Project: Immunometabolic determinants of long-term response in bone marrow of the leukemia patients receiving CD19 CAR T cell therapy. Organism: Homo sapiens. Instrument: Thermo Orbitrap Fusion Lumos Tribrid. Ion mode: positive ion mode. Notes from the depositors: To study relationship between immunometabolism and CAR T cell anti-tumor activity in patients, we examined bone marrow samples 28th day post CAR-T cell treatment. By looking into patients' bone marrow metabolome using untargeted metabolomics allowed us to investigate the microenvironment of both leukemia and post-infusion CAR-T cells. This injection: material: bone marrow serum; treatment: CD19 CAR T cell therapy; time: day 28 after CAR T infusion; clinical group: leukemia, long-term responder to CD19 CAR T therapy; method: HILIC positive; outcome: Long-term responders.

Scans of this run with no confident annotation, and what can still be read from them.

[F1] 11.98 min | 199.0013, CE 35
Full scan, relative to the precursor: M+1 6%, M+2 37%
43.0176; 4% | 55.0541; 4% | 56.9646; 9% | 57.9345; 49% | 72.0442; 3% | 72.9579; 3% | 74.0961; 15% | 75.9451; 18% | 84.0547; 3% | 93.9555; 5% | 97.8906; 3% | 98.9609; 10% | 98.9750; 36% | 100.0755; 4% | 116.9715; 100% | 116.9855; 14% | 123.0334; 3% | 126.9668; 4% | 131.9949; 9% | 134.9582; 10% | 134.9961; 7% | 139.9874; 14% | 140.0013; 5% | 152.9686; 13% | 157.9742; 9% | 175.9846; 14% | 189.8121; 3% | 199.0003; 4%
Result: Likely inorganic or metal-containing ion.

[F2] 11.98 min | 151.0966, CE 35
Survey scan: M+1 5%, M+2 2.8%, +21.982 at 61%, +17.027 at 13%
42.0336; 4% | 45.0333; 100% C2H5O+ | 89.0593; 9% C4H9O2+ (*CCOCCO)
Result: [M+H]+ of C6H14O4, probably Triethylene glycol, OCCOCCOCCO.
Candidates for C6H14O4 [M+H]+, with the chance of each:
0.77 Triethylene glycol, OCCOCCOCCO
0.23 not listed

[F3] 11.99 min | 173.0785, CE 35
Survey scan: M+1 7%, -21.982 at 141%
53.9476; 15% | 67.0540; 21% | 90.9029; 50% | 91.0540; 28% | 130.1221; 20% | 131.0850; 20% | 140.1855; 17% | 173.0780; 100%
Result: Best ion formula, uncertain: C6H14NaO4+. A better scan would help confirm this. Much of the strong signal is not assigned to this ion.

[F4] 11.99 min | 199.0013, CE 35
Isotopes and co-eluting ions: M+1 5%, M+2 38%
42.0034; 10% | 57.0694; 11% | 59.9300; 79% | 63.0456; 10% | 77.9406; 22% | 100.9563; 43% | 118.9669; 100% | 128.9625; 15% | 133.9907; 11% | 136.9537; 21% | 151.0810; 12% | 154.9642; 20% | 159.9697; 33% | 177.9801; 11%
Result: Likely inorganic or metal-containing ion.

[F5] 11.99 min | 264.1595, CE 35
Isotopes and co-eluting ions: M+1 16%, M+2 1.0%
49.0799; 2% | 57.0698; 2% | 70.0648; 11% C4H8N+ | 71.0682; 3% | 88.0754; 59% C4H10NO+ | 89.0788; 21% | 100.8586; 3% | 109.0645; 7% C7H9O+ | 110.0682; 4% | 114.0913; 3% | 121.0646; 24% C8H9O+ | 122.0679; 21% | 128.1068; 22% C7H14NO+ | 129.1101; 22% | 149.0959; 59% C10H13O+ | 150.0993; 100% | 153.1010; 2% | 164.1938; 2% | 178.0943; 4% | 206.9311; 2% | 217.0042; 3%
Result: Ion C15H22NO3+, likely [M+H]+ of C15H21NO3; structure open.
Candidates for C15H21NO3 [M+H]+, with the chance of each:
0.27 1-(4-methoxyphenyl)-2-methyl-2-morpholin-4-ylpropan-1-one, COc1ccc(C(=O)C(C)(C)N2CCOCC2)cc1
0.05 1-(3-methoxyphenyl)-2-methyl-2-morpholin-4-ylpropan-1-one, COc1cccc(C(=O)C(C)(C)N2CCOCC2)c1
0.04 2-(4-methoxyphenyl)-2-methyl-1-morpholin-4-ylpropan-1-one, COc1ccc(C(C)(C)C(=O)N2CCOCC2)cc1
0.64 not listed

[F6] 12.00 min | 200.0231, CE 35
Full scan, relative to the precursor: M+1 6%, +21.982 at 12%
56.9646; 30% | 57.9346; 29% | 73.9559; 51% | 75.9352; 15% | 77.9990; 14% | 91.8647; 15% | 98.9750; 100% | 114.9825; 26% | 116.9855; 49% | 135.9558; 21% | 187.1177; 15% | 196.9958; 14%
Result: Likely inorganic or metal-containing ion.

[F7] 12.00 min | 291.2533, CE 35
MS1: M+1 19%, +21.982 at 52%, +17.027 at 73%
57.0696; 54% C4H9+ | 71.0852; 38% C5H11+ | 76.9164; 8% | 77.9339; 9% | 79.0353; 8% | 82.0799; 7% | 85.1008; 32% C6H13+ | 89.0593; 100% | 133.0856; 14% | 151.0962; 20% C6H15O4+ | 189.1007; 7% | 238.8174; 8%
Result: [M+H]+ of C16H34O4; probably 2-[2-(2-decoxyethoxy)ethoxy]ethanol, CCCCCCCCCCOCCOCCOCCO or a near isomer. Likely class: Organooxygen compounds.
Candidates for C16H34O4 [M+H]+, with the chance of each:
0.72 2-[2-(2-decoxyethoxy)ethoxy]ethanol, CCCCCCCCCCOCCOCCOCCO
0.28 not listed

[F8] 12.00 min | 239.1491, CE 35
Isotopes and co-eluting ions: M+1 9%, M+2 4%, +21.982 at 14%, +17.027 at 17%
45.0333; 100% C2H5O+ | 55.0341; 2% | 66.9482; 2% | 70.9576; 3% | 89.0594; 45% C4H9O2+ | 116.9716; 5% | 132.9582; 3% | 133.0855; 6% C6H13O3+ | 219.7853; 3%
Result: [M+H]+ of C10H22O6; probably pentaethylene glycol, OCCOCCOCCOCCOCCO or a near isomer. Likely class: Organooxygen compounds.
Candidates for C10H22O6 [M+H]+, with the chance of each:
0.49 pentaethylene glycol, OCCOCCOCCOCCOCCO
0.51 not listed

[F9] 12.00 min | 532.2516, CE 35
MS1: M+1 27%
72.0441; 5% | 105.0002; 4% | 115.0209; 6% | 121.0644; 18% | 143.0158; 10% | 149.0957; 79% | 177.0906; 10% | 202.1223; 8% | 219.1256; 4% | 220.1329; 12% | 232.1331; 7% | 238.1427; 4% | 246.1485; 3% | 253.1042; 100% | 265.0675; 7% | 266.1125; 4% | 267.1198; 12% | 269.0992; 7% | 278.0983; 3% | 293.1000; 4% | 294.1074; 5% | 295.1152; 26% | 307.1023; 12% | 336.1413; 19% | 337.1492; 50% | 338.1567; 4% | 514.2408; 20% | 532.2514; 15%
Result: Small ions: 149.0957 C10H13O+, 121.0644 C8H9O+.

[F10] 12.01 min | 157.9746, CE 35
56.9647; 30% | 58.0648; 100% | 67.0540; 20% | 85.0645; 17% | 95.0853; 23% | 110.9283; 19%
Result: No confident match or formula. The spectrum may be mixed.

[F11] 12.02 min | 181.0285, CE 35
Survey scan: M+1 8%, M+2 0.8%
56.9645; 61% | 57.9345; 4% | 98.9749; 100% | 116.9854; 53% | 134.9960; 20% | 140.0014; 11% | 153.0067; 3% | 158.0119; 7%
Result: Likely inorganic or metal-containing ion.

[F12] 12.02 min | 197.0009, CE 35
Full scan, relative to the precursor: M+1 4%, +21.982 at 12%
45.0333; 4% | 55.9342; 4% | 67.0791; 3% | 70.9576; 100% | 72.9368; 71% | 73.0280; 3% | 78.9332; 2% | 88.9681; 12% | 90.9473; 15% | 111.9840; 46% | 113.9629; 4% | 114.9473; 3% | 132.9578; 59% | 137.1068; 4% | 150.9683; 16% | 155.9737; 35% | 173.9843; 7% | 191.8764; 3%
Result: Likely inorganic or metal-containing ion.

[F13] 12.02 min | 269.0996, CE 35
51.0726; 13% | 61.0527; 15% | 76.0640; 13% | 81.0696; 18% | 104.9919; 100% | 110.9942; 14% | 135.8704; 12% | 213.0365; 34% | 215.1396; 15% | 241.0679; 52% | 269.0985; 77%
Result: The ion is C17H17OS+. A better scan would help confirm this. Much of the strong signal is not assigned to this ion. The spectrum may be mixed.

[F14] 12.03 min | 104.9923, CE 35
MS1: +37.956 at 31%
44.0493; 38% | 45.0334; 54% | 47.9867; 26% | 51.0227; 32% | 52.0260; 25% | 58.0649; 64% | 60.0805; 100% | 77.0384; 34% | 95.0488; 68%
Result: Not annotated.

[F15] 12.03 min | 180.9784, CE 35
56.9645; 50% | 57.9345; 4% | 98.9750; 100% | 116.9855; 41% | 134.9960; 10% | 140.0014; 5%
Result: Likely inorganic or metal-containing ion. The spectrum may be mixed.

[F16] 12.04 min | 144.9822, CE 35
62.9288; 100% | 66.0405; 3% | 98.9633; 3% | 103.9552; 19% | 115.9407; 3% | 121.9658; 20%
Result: Likely inorganic or metal-containing ion.

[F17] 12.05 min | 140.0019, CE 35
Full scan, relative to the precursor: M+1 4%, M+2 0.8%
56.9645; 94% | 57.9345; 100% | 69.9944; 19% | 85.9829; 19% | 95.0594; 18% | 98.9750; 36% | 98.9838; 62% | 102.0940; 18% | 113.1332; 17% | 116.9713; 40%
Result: Likely inorganic or metal-containing ion.

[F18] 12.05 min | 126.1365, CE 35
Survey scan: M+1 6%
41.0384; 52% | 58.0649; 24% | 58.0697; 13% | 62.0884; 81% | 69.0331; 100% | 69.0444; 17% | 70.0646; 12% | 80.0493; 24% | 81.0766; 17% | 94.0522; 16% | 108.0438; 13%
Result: No confident match or formula.

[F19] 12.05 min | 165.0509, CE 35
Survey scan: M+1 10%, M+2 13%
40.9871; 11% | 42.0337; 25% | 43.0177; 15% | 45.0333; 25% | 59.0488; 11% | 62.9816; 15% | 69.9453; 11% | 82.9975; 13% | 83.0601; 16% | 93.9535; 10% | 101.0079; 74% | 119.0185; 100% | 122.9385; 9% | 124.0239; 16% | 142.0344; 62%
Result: Likely magnesium adduct ion: MgC6H9N2O2+.
